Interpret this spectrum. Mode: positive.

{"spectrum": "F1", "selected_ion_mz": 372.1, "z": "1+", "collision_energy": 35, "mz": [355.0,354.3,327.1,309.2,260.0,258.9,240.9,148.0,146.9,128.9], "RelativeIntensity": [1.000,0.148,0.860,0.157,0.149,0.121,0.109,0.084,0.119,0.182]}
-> Tentative composition C16H22NO9+. This spectrum alone may not be enough to confirm it. RT = 10.3 min

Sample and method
Study organism: Solanum lycopersicum
MS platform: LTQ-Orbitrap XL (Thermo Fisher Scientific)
This injection: tissue: fruit; organism: Solanum lycopersicum; isolate: KTP001; dev stage: stage 2 fruit
Dataset: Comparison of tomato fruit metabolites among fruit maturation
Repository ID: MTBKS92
